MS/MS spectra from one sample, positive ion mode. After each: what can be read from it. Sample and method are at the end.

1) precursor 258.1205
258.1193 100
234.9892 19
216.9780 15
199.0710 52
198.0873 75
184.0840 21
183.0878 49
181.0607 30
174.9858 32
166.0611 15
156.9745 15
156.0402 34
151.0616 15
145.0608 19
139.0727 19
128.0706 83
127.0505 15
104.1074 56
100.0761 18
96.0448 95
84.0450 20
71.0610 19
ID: Losses from the precursor: C2H5NO2 to 183.0878. Small ions: 166.0611 C7H8N3O2+, 151.0616 C6H7N4O+, 145.0608 C5H9N2O3+, 128.0706 C6H10NO2+, 127.0505 C5H7N2O2+, 104.1074 C5H14NO+, 100.0761 C5H10NO+, 96.0448 C5H6NO+, 84.0450 C4H6NO+, 71.0610 C3H7N2+. Possible markers: 104.1074 (choline), 84.0450 (glutamate or glutamine fragment). It comes off at 121 s.

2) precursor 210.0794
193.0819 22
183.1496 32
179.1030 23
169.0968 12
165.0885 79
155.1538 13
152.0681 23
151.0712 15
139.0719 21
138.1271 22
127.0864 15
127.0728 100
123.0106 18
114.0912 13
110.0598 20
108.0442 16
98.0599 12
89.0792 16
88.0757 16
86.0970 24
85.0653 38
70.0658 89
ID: Ion formula probably C7H16NO4S+. Much of the strong signal is not assigned to this ion. It comes off at 122 s.

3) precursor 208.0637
208.0630 2 precursor
190.0840 3
166.0529 6 C5H12NO3S+ (loss of C2H2O)
149.0267 22 C5H9O3S+ (loss of C2H5NO)
144.1019 28 C7H14NO2+ (loss of O2S)
144.0656 100 C6H10NO3+ (loss of CH4OS)
102.0554 4 C4H8NO2+ (loss of C3H6O2S)
98.0605 63 C5H8NO+ (loss of C2H6O3S)
86.0606 8 C4H8NO+ (loss of C3H6O3S)
75.0270 3
74.0243 9 C2H4NO2+ (loss of C5H10O2S)
ID: Tentatively N-Acetylmethionine sulfoxide, CC(=O)NC(CCS(C)=O)C(=O)O (C7H13NO4S, [M+H]+). Class: Carboxylic acids and derivatives. It comes off at 124 s.
Chance of each structure for C7H13NO4S [M+H]+: N-Acetylmethionine sulfoxide, CC(=O)NC(CCS(C)=O)C(=O)O, p=0.54; none of these, p=0.46

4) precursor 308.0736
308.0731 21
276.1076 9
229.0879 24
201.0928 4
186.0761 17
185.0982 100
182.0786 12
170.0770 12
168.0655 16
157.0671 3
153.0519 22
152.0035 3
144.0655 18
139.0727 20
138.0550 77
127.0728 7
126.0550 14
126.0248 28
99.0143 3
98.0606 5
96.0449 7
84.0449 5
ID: Small ions: 168.0655 C8H10NO3+, 144.0655 C6H10NO3+, 138.0550 C7H8NO2+, 126.0550 C6H8NO2+, 96.0449 C5H6NO+. Candidate ion formulas, none certain: C10H18N3O4S2+ (score 0.10, explains 78%). It comes off at 125 s.

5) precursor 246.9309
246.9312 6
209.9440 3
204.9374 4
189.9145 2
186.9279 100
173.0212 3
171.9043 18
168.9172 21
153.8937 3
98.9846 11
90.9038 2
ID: Reads as inorganic or metal-containing ion. It comes off at 125 s.

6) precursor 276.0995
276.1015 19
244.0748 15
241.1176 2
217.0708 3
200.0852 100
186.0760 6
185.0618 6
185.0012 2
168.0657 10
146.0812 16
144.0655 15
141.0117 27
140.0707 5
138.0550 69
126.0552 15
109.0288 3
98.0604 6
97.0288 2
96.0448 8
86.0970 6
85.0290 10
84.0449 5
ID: Losses from the precursor: CH4O to 244.0748. Small ions: 168.0657 C8H10NO3+, 146.0812 C6H12NO3+, 144.0655 C6H10NO3+, 140.0707 C7H10NO2+, 138.0550 C7H8NO2+, 126.0552 C6H8NO2+, 98.0604 C5H8NO+, 96.0448 C5H6NO+, 86.0970 C5H12N+, 85.0290 C4H5O2+, 84.0449 C4H6NO+. It comes off at 126 s.

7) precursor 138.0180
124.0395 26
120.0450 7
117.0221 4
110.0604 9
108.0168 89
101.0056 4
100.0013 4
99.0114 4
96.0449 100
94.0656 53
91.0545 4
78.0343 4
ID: Unknown. It comes off at 126 s.

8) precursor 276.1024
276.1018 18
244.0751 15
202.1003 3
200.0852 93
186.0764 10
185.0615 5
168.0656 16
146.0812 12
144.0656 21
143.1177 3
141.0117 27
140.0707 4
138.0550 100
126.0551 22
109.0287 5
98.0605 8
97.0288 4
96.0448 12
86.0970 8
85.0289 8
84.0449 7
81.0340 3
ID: Small ions: 168.0656 C8H10NO3+, 146.0812 C6H12NO3+, 144.0656 C6H10NO3+, 138.0550 C7H8NO2+, 126.0551 C6H8NO2+, 98.0605 C5H8NO+, 96.0448 C5H6NO+, 86.0970 C5H12N+, 85.0289 C4H5O2+, 84.0449 C4H6NO+. It comes off at 131 s.

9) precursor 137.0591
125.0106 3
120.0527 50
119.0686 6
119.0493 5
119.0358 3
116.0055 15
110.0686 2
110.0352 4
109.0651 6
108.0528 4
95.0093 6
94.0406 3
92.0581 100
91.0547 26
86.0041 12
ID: Losses from the precursor: CH2O2 to 91.0547. Small ions: 109.0651 C7H9O+, 91.0547 C7H7+. Possible markers: 91.0547 (benzyl or tropylium). It comes off at 133 s.

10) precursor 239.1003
239.1003 100 precursor
232.8908 2
222.0761 2
221.1139 3
221.0796 3
209.0891 3
207.0998 4
195.0991 2
180.0632 50 C7H11NNaO3+ (loss of C2H5NO)
179.0695 2
179.0557 3
165.0881 2
163.0727 7 C8H12NaO2+ (loss of CH4N2O2)
158.9713 2
153.0886 5 C7H14NaO2+ (loss of C2H2N2O2)
151.0726 3
139.0728 4 C6H12NaO2+ (loss of C3H4N2O2)
136.0758 40 C8H10NO+ (loss of CH6NNaO3)
127.0729 5 C5H12NaO2+ (loss of C4H4N2O2)
121.0511 3
119.0493 6 C8H7O+ (loss of CH9N2NaO3)
91.0550 6 C7H7+ (loss of C2H9N2NaO4)
ID: Ion formula probably C9H16N2NaO4+. It comes off at 133 s.

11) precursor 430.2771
430.2769 100 precursor
413.2489 3
396.9930 2
257.1600 10 C9H19N7O2+•
218.1502 2
211.1447 2
185.1653 2
175.1191 26 C6H15N4O2+
158.0922 10 C6H12N3O2+
157.1085 2
157.0978 10 C7H13N2O2+
142.0975 12 C6H12N3O+
140.0703 2
136.0621 3 C5H6N5+
130.0978 3 C5H12N3O+
129.1024 33 C6H13N2O+
116.0708 10 C5H10NO2+
115.0871 5 C5H11N2O+
112.0874 4 C5H10N3+
86.0968 3 C5H12N+
72.0815 58 C4H10N+
70.0659 14 C4H8N+
ID: Ion formula probably C18H36N7O5+. It comes off at 135 s.

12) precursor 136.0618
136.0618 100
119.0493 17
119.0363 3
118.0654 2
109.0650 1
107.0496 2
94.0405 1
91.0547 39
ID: Composition C5H6N5+; not identified further. It comes off at 136 s.

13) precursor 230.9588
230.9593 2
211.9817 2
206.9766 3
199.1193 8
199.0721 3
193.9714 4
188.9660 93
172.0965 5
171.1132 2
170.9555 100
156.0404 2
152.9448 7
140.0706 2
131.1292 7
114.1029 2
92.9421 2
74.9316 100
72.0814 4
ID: Reads as inorganic or metal-containing ion. It comes off at 136 s.

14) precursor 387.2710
387.2712 100 precursor
370.2432 5
352.2357 3 C17H30N5O3+ (loss of H2O + NH3)
271.1766 5 C12H23N4O3+ (loss of C5H12N2O)
257.1608 3 C11H21N4O3+ (loss of C6H14N2O)
221.0145 3
213.1601 6 C11H21N2O2+ (loss of C6H14N4O2)
185.1649 20 C10H21N2O+
175.1191 53 C6H15N4O2+
158.0925 15 C6H12N3O2+
157.0971 4 C7H13N2O2+
156.1130 6 C7H14N3O+
152.9893 4
140.0707 13 C7H10NO2+
130.0976 5 C5H12N3O+
116.0710 10 C5H10NO2+
115.0873 4 C5H11N2O+
112.0872 4 C5H10N3+
105.0703 28 C8H9+
86.0970 39 C5H12N+
72.0815 28 C4H10N+
70.0659 18 C4H8N+
ID: [M+H]+ of C17H34N6O4; a weak lead is VIR, CCC(C)C(NC(=O)C(N)C(C)C)C(=O)NC(CCCN=C(N)N)C(=O)O or something close to it. Class: Polypeptides. It comes off at 137 s.
Chance of each structure for C17H34N6O4 [M+H]+: VIR, CCC(C)C(NC(=O)C(N)C(C)C)C(=O)NC(CCCN=C(N)N)C(=O)O, p=0.18; valylleucylarginine, CC(C)CC(NC(=O)C(N)C(C)C)C(=O)NC(CCCN=C(N)N)C(=O)O, p=0.10; none of these, p=0.72

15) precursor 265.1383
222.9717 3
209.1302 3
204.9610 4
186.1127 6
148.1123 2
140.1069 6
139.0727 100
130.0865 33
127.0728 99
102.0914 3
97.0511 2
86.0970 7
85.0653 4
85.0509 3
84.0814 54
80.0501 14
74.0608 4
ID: [M+H]+ of C7H12N12; a weak lead is Nc1nc(N)nc(NCNc2nc(N)nc(N)n2)n1 or something close to it. It comes off at 139 s.
Chance of each structure for C7H12N12 [M+H]+: Nc1nc(N)nc(NCNc2nc(N)nc(N)n2)n1, p=0.39; none of these, p=0.61

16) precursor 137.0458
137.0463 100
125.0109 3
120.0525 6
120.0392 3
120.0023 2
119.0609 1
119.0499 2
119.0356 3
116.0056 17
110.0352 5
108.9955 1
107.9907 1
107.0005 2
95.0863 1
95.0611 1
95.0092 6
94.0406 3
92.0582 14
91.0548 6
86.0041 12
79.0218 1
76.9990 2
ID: Ion formula probably C5H5N4O+. The call may need more than this one scan. It comes off at 142 s.

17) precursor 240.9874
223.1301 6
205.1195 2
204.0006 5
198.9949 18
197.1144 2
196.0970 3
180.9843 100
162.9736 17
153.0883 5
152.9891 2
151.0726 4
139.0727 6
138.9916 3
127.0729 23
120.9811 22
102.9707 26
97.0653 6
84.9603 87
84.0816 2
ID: Reads as inorganic or metal-containing ion. It comes off at 143 s.

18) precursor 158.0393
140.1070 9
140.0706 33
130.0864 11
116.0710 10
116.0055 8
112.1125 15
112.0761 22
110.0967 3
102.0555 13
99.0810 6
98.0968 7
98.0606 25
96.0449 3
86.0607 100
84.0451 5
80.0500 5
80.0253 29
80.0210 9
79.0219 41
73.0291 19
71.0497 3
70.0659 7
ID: Small ions: 98.0606 C5H8NO+, 80.0500 C5H6N+. It comes off at 143 s.

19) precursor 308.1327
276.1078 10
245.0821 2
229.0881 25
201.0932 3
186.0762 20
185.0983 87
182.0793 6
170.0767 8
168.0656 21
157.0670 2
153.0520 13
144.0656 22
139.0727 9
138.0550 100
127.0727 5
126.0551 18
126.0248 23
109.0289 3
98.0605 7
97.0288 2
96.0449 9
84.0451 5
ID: Losses from the precursor: CH4O to 276.1078. Small ions: 168.0656 C8H10NO3+, 144.0656 C6H10NO3+, 138.0550 C7H8NO2+, 126.0551 C6H8NO2+, 98.0605 C5H8NO+, 96.0449 C5H6NO+, 84.0451 C4H6NO+. It comes off at 144 s.

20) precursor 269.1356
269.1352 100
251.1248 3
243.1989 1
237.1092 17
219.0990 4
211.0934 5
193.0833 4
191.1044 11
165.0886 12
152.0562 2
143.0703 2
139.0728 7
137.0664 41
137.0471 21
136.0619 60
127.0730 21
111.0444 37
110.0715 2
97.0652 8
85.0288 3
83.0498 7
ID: Losses from the precursor: CH4O to 237.1092. Small ions: 136.0619 C5H6N5+, 97.0652 C6H9O+, 83.0498 C5H7O+. Possible markers: 136.0619 (protonated adenine). It comes off at 145 s.

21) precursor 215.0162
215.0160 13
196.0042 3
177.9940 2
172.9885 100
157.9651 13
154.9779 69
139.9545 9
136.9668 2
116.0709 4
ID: Ion formula probably C6H8NaO7+. The call may need more than this one scan. Much of the strong signal is not assigned to this ion. It comes off at 147 s.

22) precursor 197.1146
197.1147 62 precursor
179.1044 6 C7H11N6+ (loss of H2O)
169.1330 3
168.0777 2
139.0728 100
127.0729 62
97.0516 3
85.0515 4
70.0658 4
ID: Ion C7H13N6O+, likely [M+H]+ of C7H12N6O; structure open. This scan alone may not settle the call. It comes off at 147 s.
Chance of each structure for C7H12N6O [M+H]+: CC(=O)CCNc1nc(N)nc(N)n1 (in silico), p=0.17; 2-N-(prop-2-enoxymethyl)-1,3,5-triazine-2,4,6-triamine, C=CCOCNc1nc(N)nc(N)n1, p=0.12; none of these, p=0.71

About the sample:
Listed for the study as a whole: Fungi, Bacteria, Eukaryota
Preparation in this study: Sediment extracts analysed by UHPLC coupled to Q Exactive Orbitrap mass spectrometer.
Sample: material: ocean sediment; method: UHPLC Q Exactive Orbitrap
Data set: Ocean Sediments
